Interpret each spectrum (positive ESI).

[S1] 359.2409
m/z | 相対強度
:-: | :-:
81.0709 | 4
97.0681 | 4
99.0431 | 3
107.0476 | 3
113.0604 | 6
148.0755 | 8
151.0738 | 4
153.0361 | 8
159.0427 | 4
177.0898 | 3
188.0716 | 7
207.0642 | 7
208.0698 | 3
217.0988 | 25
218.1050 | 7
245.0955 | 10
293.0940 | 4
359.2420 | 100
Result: Low-mass fragments fit 81.0709 C6H9+. tR 4.7 min.

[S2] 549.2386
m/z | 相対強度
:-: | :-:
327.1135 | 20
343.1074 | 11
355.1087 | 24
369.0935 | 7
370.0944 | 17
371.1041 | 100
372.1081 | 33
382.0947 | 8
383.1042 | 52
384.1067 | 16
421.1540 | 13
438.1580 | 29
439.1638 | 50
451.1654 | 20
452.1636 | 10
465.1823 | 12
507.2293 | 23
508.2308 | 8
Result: Best ion formula, uncertain: C34H33N2O5+. Another ion of the same compound would help confirm this. Confidence 0.73. tR 5.2 min.
Peaks: 327.1135 = C21H15N2O2+; 355.1087 = C22H15N2O3+ (C12H18O2 lost); 371.1041 = C22H15N2O4+ (C12H18O lost); 383.1042 = C23H15N2O4+ (C11H18O lost); 438.1580 = C27H22N2O4+•; 451.1654 = C28H23N2O4+ (C6H10O lost); 465.1823 = C29H25N2O4+ (C5H8O lost); 507.2293 = C32H31N2O4+ (C2H2O lost)

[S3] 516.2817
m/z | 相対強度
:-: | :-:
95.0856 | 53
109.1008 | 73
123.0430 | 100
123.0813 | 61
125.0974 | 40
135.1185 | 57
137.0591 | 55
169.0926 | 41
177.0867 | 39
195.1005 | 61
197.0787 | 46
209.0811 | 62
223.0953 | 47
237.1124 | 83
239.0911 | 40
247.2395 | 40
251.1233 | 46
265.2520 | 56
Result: Likely formula C26H37N5O6 ([M+H]+, ion C26H38N5O6+). This scan alone may not settle the call. Confidence 0.82. tR 5.4 min.
Peaks: 95.0856 = C7H11+; 109.1008 = C8H13+; 123.0813 = C8H11O+; 125.0974 = C8H13O+; 135.1185 = C10H15+; 137.0591 = C6H7N3O+•; 195.1005 = C9H13N3O2+•; 197.0787 = C5H13N2O6+; 223.0953 = C7H15N2O6+; 239.0911 = C10H13N3O4+•; 247.2395 = C13H31N2O2+

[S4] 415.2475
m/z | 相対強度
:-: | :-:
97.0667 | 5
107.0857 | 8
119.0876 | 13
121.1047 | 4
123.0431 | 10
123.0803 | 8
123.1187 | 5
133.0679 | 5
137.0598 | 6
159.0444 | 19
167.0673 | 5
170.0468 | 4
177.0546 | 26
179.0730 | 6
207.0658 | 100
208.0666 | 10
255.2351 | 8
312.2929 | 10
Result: Best ion formula, uncertain: C25H35O5+. This scan alone may not settle the call. Confidence 0.64. tR 4.9 min.
Peaks: 107.0857 = C8H11+; 123.0803 = C8H11O+; 123.1187 = C9H15+; 137.0598 = C8H9O2+; 159.0444 = C10H7O2+; 177.0546 = C10H9O3+; 207.0658 = C11H11O4+
Chance of each structure for C25H34O5 [M+H]+: 0.22 17S-dihydroaustalide K, COc1c2c(c(C)c3c1C(=O)OC3)OC1(C)CCC3C(C)(C)C(O)CCC3(C)C1C2; 0.78 none of these

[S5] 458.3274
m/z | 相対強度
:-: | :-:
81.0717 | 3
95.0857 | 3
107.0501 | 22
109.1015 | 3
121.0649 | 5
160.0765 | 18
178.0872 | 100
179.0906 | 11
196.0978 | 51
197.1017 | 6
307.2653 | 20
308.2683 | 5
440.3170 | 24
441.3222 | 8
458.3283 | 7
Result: Likely formula C28H43NO4 ([M+H]+, ion C28H44NO4+). Confidence 0.82. tR 5.0 min.
Peaks: 107.0501 = C7H7O+; 121.0649 = C8H9O+; 160.0765 = C10H10NO+; 178.0872 = C10H12NO2+; 196.0978 = C10H14NO3+; 307.2653 = C20H35O2+ (C8H9NO2 lost); 440.3170 = C28H42NO3+ (H2O lost); 458.3283 = C28H44NO4+ (precursor)

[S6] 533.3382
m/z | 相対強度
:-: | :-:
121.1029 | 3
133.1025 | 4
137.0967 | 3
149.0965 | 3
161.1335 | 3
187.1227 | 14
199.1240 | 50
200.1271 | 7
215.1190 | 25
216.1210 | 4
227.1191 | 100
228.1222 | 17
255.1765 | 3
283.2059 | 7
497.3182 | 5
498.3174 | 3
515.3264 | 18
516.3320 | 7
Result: Likely formula C33H44N2O4 ([M+H]+, ion C33H45N2O4+). Confidence 0.79. tR 4.8 min.
Peaks: 199.1240 = C13H15N2+; 215.1190 = C13H15N2O+; 227.1191 = C14H15N2O+; 283.2059 = C20H27O+; 497.3182 = C33H41N2O2+ (2 H2O lost); 515.3264 = C33H43N2O3+ (H2O lost)

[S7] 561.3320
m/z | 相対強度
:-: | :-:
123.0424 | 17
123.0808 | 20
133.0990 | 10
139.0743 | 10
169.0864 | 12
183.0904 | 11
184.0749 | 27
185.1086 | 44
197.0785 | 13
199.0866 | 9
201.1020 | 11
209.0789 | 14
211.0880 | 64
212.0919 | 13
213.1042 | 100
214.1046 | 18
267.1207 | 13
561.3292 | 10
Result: Not annotated. tR 5.0 min.

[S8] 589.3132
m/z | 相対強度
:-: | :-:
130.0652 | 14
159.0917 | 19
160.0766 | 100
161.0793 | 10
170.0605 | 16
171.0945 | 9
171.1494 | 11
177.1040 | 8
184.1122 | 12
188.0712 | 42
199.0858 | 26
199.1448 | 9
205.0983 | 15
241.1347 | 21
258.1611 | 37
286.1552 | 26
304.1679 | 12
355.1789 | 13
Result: Best ion formula, uncertain: C32H41N6O5+. Confidence 0.58. tR 4.8 min.
Peaks: 130.0652 = C9H8N+; 159.0917 = C10H11N2+; 160.0766 = C10H10NO+; 170.0605 = C11H8NO+; 171.1494 = C9H19N2O+; 177.1040 = C10H13N2O+; 184.1122 = C13H14N+; 188.0712 = C11H10NO2+; 199.1448 = C10H19N2O2+; 205.0983 = C11H13N2O2+; 241.1347 = C15H17N2O+; 258.1611 = C15H20N3O+; 304.1679 = C16H22N3O3+; 355.1789 = C19H23N4O3+
Chance of each structure for C32H40N6O5 [M+H]+: 0.06 CC(C)C(N)C(=O)NC(Cc1c[nH]c2ccccc12)C(=O)OC(=O)C(Cc1c[nH]c2ccccc12)NC(=O)C(N)C(C)C; 0.06 CC(C)C(NC(=O)C(N)Cc1c[nH]c2ccccc12)C(=O)NC(C(=O)NC(Cc1c[nH]c2ccccc12)C(=O)O)C(C)C (in silico); 0.03 CC(C)C(N)C(=O)NC(Cc1c[nH]c2ccccc12)C(=O)NC(C(=O)NC(Cc1c[nH]c2ccccc12)C(=O)O)C(C)C (in silico); 0.85 none of these

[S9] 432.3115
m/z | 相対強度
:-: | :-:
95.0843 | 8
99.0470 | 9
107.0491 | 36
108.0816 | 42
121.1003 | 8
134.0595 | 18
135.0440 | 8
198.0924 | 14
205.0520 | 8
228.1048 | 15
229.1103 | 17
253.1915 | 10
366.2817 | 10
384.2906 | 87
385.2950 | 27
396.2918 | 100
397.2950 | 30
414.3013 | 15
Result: Best ion formula, uncertain: C26H42NO4+. Confidence 0.80. tR 4.7 min.
Peaks: 107.0491 = C7H7O+; 108.0816 = C7H10N+; 135.0440 = C8H7O2+; 198.0924 = C13H12NO+; 205.0520 = C11H9O4+; 228.1048 = C14H14NO2+; 229.1103 = C14H15NO2+•; 366.2817 = C25H36NO+ (CH6O3 lost); 384.2906 = C25H38NO2+ (CH4O2 lost); 396.2918 = C26H38NO2+ (2 H2O lost); 414.3013 = C26H40NO3+ (H2O lost)

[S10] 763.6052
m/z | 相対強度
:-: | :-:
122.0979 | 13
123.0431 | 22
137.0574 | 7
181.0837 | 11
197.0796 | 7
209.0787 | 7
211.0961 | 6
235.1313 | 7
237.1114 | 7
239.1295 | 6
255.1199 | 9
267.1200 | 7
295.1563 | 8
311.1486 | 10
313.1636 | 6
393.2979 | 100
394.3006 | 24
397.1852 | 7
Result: Tentatively Di(2-ethylhexyl) adipate, CCCCC(CC)COC(=O)CCCCC(=O)OCC(CC)CCCC or a related isomer (C22H42O4, [2M+Na]+). Another ion of the same compound would help confirm this. Confidence 0.57. tR 6.8 min.
Peaks: 137.0574 = C6H10NaO2+; 181.0837 = C8H14NaO3+; 197.0796 = C8H14NaO4+; 211.0961 = C9H16NaO4+; 235.1313 = C12H20NaO3+; 237.1114 = C11H18NaO4+; 239.1295 = C13H19O4+; 295.1563 = C16H23O5+; 311.1486 = C14H24NaO6+; 313.1636 = C14H26NaO6+; 393.2979 = C22H42NaO4+; 397.1852 = C18H30NaO8+

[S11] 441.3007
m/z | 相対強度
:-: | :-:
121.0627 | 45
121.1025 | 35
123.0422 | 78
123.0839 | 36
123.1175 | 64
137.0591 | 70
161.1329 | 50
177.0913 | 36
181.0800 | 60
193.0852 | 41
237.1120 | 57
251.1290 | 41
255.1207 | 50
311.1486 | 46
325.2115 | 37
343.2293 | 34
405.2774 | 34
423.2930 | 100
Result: Best ion formula, uncertain: C28H41O4+. tR 5.5 min.

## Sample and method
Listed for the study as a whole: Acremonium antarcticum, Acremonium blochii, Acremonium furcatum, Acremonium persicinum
Instrument: impact HD
Preparation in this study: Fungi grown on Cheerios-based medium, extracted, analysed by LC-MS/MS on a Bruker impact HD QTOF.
Medium: Cheerios-based medium
Method: LC-MS/MS, Bruker impact HD
Title: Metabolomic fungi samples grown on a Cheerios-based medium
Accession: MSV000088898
